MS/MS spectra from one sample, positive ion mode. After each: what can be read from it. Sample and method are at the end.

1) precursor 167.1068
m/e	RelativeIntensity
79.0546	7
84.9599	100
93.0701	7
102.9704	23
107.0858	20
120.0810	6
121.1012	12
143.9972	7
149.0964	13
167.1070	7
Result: The ion is C10H15O2+. Much of the strong signal is not assigned to this ion. Retention 2.5 min.

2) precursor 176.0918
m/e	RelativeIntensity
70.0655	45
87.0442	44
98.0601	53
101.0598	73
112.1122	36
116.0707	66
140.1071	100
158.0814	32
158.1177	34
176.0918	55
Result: Likely formula C7H13NO4 ([M+H]+, ion C7H14NO4+). Likely class: Carboxylic acids and derivatives. Retention 0.3 min.
Ranked candidates for C7H13NO4 [M+H]+: Spermidic acid, O=C(O)CCCNCCC(=O)O (0.15) | CC(CC(=O)O)NC(C)C(=O)O (0.05) | something else (0.80)
Peak assignments: 176.0918 = C7H14NO4+ precursor | 158.0814 = C7H12NO3+ (loss of H2O) | 116.0707 = C5H10NO2+ (loss of C2H4O2) | 101.0598 = C5H9O2+ (loss of C2H5NO2) | 98.0601 = C5H8NO+ (loss of C2H6O3) | 87.0442 = C4H7O2+ (loss of C3H7NO2) | 70.0655 = C4H8N+ (loss of C3H6O4)

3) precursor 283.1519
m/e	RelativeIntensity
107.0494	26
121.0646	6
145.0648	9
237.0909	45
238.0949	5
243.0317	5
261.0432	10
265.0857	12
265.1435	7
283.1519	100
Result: By mass alone: 121.0646 C8H9O+. No confident formula. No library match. Retention 3.2 min.

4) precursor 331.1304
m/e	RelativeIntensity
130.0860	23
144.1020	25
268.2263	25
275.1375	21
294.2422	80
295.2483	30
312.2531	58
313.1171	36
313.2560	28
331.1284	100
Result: By mass alone: 144.1020 C7H14NO2+, 130.0860 C6H12NO2+. No confident formula. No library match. Retention 3.2 min.

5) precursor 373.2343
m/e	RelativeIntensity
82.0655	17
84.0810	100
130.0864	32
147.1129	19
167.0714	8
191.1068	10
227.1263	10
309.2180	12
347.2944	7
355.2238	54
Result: Likely formula C18H32N2O6 ([M+H]+, ion C18H33N2O6+). Retention 2.9 min.
Peak assignments: 355.2238 = C18H31N2O5+ (loss of H2O) | 309.2180 = C17H29N2O3+ (loss of CH2O2 + H2O) | 191.1068 = C12H15O2+ (loss of C6H18N2O4) | 167.0714 = C9H11O3+ | 147.1129 = C6H15N2O2+ | 130.0864 = C6H12NO2+ | 84.0810 = C5H10N+ | 82.0655 = C5H8N+

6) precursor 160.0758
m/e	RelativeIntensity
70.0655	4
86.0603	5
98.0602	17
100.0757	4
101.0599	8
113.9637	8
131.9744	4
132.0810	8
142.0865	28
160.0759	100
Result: The ion is C10H10NO+. Retention 0.4 min.

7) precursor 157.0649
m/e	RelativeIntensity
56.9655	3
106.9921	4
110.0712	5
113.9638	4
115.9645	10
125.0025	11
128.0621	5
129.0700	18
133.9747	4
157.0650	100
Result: Tentative composition C11H9O+. Retention 3.1 min.

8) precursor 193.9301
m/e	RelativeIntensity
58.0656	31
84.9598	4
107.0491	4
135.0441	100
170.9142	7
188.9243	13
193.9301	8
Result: Likely inorganic or metal-containing ion. A better scan would help confirm this. Retention 1.2 min.

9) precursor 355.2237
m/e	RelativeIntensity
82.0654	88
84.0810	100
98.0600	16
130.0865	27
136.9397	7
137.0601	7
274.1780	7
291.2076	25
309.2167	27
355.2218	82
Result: Mass differences fit CH2O2 + H2O to 291.2076. Tentative formulas, best first: C18H31N2O5+ (score 0.58, explains 76%). The first would be C18H30N2O5 as [M+H]+. Under C18H31N2O5+: fragment formulas: 309.2167 C17H29N2O3+, 291.2076 C17H27N2O2+, 137.0601 C8H9O2+, 130.0865 C6H12NO2+, 98.0600 C5H8NO+, 84.0810 C5H10N+, 82.0654 C5H8N+. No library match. Retention 2.8 min.

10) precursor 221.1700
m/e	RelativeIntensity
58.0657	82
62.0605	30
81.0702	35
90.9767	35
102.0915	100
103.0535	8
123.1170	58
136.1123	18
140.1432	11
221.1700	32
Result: By mass alone: 102.0915 C5H12NO+, 62.0605 C2H8NO+, 58.0657 C3H8N+. No confident formula. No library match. Retention 1.9 min.

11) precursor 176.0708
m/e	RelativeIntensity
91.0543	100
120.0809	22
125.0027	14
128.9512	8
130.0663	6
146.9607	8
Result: The ion is C10H10NO2+. Retention 1.9 min.
Ranked candidates for C10H11NO3 [M+H-H2O]+: Phenylacetylglycine, O=C(O)CNC(=O)Cc1ccccc1 (0.30) | something else (0.70)
Peak assignments: 130.0663 = C9H8N+ (loss of CH2O2) | 120.0809 = C8H10N+ (loss of C2O2) | 91.0543 = C7H7+ (loss of C3H3NO2)

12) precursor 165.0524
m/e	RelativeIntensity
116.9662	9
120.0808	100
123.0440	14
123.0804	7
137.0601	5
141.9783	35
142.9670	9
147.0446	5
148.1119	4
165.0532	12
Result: By mass alone: 123.0440 C7H7O2+. No confident formula. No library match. Retention 0.6 min.

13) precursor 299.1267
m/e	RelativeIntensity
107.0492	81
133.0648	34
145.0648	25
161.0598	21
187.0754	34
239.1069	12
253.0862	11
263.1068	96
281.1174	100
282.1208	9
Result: Tentatively Enterolactone, O=C1OCC(Cc2cccc(O)c2)C1Cc1cccc(O)c1 or a related isomer (C18H18O4, [M+H]+). Likely class: Furanoid lignans. Retention 3.2 min.
Ranked candidates for C18H18O4 [M+H]+: Enterolactone, O=C1OCC(Cc2cccc(O)c2)C1Cc1cccc(O)c1 (0.46) | 4,5-bis[(3-hydroxyphenyl)methyl]oxolan-3-one, O=C1COC(Cc2cccc(O)c2)C1Cc1cccc(O)c1 (0.04) | something else (0.50)
Peak assignments: 281.1174 = C18H17O3+ (loss of H2O) | 263.1068 = C18H15O2+ (loss of 2 H2O) | 253.0862 = C16H13O3+ (loss of C2H6O) | 239.1069 = C16H15O2+ (loss of C2H4O2) | 187.0754 = C12H11O2+ (loss of C6H8O2) | 161.0598 = C10H9O2+ (loss of C8H10O2) | 145.0648 = C10H9O+ (loss of C8H10O3) | 133.0648 = C9H9O+ (loss of C9H10O3) | 107.0492 = C7H7O+ (loss of C11H12O3)

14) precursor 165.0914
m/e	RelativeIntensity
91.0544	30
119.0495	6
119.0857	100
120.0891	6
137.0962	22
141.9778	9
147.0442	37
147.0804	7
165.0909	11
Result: Likely formula C10H12O2 ([M+H]+, ion C10H13O2+). Retention 2.7 min.
Peak assignments: 165.0909 = C10H13O2+ precursor | 147.0804 = C10H11O+ (loss of H2O) | 137.0962 = C9H13O+ (loss of CO) | 119.0857 = C9H11+ (loss of CH2O2) | 119.0495 = C8H7O+ (loss of C2H6O) | 91.0544 = C7H7+ (loss of C3H6O2)

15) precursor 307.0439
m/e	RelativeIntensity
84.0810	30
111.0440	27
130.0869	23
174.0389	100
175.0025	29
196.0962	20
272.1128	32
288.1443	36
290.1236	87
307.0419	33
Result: Mass differences fit C5H8O4 to 175.0025. By mass alone: 130.0869 C6H12NO2+, 111.0440 C6H7O2+, 84.0810 C5H10N+. Often a marker: 84.0810 (lysine or pipecolate immonium); isomers are possible. No confident formula. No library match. Retention 0.4 min.

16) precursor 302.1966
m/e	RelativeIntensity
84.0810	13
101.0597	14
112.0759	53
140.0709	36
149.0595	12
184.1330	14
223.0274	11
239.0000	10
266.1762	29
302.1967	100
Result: Likely formula C15H27NO5 ([M+H]+, ion C15H28NO5+). Retention 2.6 min.
Peak assignments: 302.1967 = C15H28NO5+ precursor | 266.1762 = C15H24NO3+ (loss of 2 H2O) | 184.1330 = C10H18NO2+ (loss of C5H10O3) | 149.0595 = C9H9O2+ (loss of C6H19NO3) | 140.0709 = C7H10NO2+ (loss of C8H18O3) | 112.0759 = C6H10NO+ (loss of C9H18O4) | 101.0597 = C5H9O2+ | 84.0810 = C5H10N+

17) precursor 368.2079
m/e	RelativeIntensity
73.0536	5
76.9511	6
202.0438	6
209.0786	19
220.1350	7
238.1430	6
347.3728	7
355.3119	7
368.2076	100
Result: Tentative composition C19H30NO6+. A better scan would help confirm this. Retention 2.9 min.

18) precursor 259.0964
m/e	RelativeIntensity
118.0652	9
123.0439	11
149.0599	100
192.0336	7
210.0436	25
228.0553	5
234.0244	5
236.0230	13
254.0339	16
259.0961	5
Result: Likely formula C15H14O4 ([M+H]+, ion C15H15O4+). Retention 1.4 min.
Ranked candidates for C15H14O4 [M+H]+: Demethylvestitol, Oc1ccc(C2COc3cc(O)ccc3C2)c(O)c1 (0.21) | 3'-Hydroxyequol, Oc1ccc2c(c1)OCC(c1ccc(O)c(O)c1)C2 (0.08) | Oc1ccc(C2CCc3c(O)cccc3O2)cc1O (0.03) | something else (0.68)
Peak assignments: 259.0961 = C15H15O4+ precursor | 149.0599 = C9H9O2+ (loss of C6H6O2) | 123.0439 = C7H7O2+ (loss of C8H8O2)

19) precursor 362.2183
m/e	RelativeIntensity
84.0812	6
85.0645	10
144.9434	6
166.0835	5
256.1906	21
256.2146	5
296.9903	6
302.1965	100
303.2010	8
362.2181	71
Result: Likely formula C17H31NO7 ([M+H]+, ion C17H32NO7+). Retention 2.5 min.
Peak assignments: 362.2181 = C17H32NO7+ precursor | 302.1965 = C15H28NO5+ (loss of C2H4O2) | 256.1906 = C14H26NO3+ (loss of C3H6O4) | 85.0645 = C5H9O+ | 84.0812 = C5H10N+

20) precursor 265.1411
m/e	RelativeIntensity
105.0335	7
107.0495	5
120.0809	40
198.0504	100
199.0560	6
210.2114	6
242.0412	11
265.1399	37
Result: By mass alone: 120.0809 C8H10N+. Often a marker: 120.0809 (phenylalanine immonium); isomers are possible. No confident formula. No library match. Retention 1.4 min.

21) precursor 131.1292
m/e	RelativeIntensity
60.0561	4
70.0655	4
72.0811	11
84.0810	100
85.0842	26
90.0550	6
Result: Likely Agmatine, N=C(N)NCCCCN (C5H14N4, [M+H]+). Retention 0.3 min.

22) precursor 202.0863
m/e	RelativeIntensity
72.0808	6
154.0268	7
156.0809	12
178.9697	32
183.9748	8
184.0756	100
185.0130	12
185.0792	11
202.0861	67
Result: Mass differences fit H2O to 184.0756, CH2O2 to 156.0809. By mass alone: 156.0809 C11H10N+. No confident formula. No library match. Retention 0.8 min.

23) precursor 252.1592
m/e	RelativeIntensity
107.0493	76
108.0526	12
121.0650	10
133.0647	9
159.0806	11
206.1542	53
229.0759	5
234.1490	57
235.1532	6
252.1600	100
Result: Likely formula C14H21NO3 ([M+H]+, ion C14H22NO3+). Retention 3.0 min.
Ranked candidates for C14H21NO3 [M+H]+: CC(C)CC(NCCc1ccc(O)cc1)C(=O)O (0.06) | 3-(4-hydroxyphenyl)-2-(3-methylbutylamino)propanoic acid, CC(C)CCNC(Cc1ccc(O)cc1)C(=O)O (0.04) | something else (0.90)
Peak assignments: 252.1600 = C14H22NO3+ precursor | 234.1490 = C14H20NO2+ (loss of H2O) | 206.1542 = C13H20NO+ (loss of CH2O2) | 159.0806 = C11H11O+ (loss of C3H11NO2) | 133.0647 = C9H9O+ (loss of C5H13NO2) | 121.0650 = C8H9O+ (loss of C6H13NO2) | 107.0493 = C7H7O+ (loss of C7H15NO2)

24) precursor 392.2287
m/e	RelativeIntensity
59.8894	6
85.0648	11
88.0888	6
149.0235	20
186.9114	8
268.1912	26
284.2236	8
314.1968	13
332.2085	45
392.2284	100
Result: The ion is C18H34NO8+. A better scan would help confirm this. Retention 2.5 min.

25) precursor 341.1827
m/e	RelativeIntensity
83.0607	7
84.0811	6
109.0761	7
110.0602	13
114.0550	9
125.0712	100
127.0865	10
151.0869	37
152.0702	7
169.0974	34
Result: By mass alone: 169.0974 C8H13N2O2+, 151.0869 C8H11N2O+, 127.0865 C6H11N2O+, 125.0712 C6H9N2O+, 114.0550 C5H8NO2+, 110.0602 C6H8NO+, 109.0761 C6H9N2+, 84.0811 C5H10N+, 83.0607 C4H7N2+. Tentative formulas, best first: C15H25N4O5+ (score 0.10, explains 84%). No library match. Retention 0.4 min.

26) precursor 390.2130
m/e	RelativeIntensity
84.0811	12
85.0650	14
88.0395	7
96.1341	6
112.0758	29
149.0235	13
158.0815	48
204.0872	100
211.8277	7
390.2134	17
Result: Likely formula C18H31NO8 ([M+H]+, ion C18H32NO8+). Likely class: Carboxylic acids and derivatives. Retention 2.6 min.
Peak assignments: 390.2134 = C18H32NO8+ precursor | 204.0872 = C8H14NO5+ (loss of C10H18O3) | 158.0815 = C7H12NO3+ | 149.0235 = C8H5O3+ | 112.0758 = C6H10NO+ | 88.0395 = C3H6NO2+ | 85.0650 = C5H9O+ | 84.0811 = C5H10N+

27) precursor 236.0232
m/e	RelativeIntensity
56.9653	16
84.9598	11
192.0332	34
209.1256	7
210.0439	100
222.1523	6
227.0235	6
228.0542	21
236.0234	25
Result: Reads as calcium adduct ion (CaC9H10NO4+). Retention 1.3 min.

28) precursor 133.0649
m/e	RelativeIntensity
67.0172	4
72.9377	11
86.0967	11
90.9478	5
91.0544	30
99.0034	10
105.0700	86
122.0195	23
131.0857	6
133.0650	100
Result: Mass differences fit CO to 105.0700, C2H2O to 91.0544. By mass alone: 105.0700 C8H9+, 91.0544 C7H7+, 86.0967 C5H12N+. Often a marker: 91.0544 (benzyl or tropylium); isomers are possible. No confident formula. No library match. Retention 2.8 min.

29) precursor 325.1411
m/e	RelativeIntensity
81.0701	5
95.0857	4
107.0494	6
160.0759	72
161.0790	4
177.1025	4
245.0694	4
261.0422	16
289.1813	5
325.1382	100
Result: By mass alone: 107.0494 C7H7O+, 95.0857 C7H11+, 81.0701 C6H9+. No confident formula. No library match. Retention 3.2 min.

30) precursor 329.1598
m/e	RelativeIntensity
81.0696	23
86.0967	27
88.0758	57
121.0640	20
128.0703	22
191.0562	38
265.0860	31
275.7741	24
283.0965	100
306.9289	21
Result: By mass alone: 128.0703 C6H10NO2+, 88.0758 C4H10NO+, 86.0967 C5H12N+, 81.0696 C6H9+. Often a marker: 86.0967 (leucine or isoleucine immonium); isomers are possible. No confident formula. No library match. Retention 3.1 min.

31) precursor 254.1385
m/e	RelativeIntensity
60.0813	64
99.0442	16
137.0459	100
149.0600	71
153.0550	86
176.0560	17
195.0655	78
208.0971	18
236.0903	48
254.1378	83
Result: Tentative composition C13H20NO4+. A better scan would help confirm this. Retention 0.5 min.
Peak assignments: 254.1378 = C13H20NO4+ precursor | 208.0971 = C11H14NO3+ (loss of C2H6O) | 195.0655 = C10H11O4+ (loss of C3H9N) | 153.0550 = C8H9O3+ (loss of C5H11NO) | 149.0600 = C9H9O2+ (loss of C4H11NO2) | 99.0442 = C5H7O2+ (loss of C8H13NO2) | 60.0813 = C3H10N+ (loss of C10H10O4)

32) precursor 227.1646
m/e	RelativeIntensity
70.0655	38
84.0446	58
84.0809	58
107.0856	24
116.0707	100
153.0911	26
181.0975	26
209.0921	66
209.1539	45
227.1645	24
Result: Mass differences fit H2O to 209.1539. By mass alone: 153.0911 C9H13O2+, 107.0856 C8H11+. No confident formula. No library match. Retention 0.5 min.

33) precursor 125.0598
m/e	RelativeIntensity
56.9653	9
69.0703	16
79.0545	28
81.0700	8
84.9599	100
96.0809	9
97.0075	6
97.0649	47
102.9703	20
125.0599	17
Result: Tentative composition C7H9O2+. Much of the strong signal is not assigned to this ion. Retention 0.6 min.

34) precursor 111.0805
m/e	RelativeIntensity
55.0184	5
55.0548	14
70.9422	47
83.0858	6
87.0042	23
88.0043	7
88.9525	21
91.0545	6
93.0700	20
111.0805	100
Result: The ion is C7H11O+. Retention 2.2 min.

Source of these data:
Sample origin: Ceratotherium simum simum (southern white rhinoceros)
Mass spectrometer: Q Exactive
Method: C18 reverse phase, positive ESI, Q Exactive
Latitude and longitude as deposited: 32.88 N, 117.23 W
Sex: female
Extract: methanol-water (1:1)
Health: healthy
Setting: zoo
Material: feces
Title: SD Zoo - Rhino fecal samples 2019
